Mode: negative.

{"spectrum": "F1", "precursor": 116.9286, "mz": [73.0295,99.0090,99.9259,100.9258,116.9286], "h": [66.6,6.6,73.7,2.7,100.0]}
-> Unassigned. The spectrum may be mixed. Retention 11.4 min. Energy setting: 57.

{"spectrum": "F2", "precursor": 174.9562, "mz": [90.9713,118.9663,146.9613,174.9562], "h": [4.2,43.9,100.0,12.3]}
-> Probably not a sample metabolite as such: calcium adduct ion, CaC3H3O6-. Retention 11.4 min. Energy setting: 57.

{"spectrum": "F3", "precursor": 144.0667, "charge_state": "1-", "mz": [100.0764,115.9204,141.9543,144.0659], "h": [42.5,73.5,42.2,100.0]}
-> Composition C6H10NO3-; not identified further. Retention 11.4 min. Energy setting: 57.

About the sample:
Species named by the depositors: Eggerthella lenta
Instrument: Thermo Q Exactive HF hybrid Orbitrap
This injection: material: Bacterial culture supernatant; sample: HR_2243_TP3i_3; chromatography: HILIC; ACQUITY UPLC BEH Amide (150 x 2.1mm,1.7um)
Project: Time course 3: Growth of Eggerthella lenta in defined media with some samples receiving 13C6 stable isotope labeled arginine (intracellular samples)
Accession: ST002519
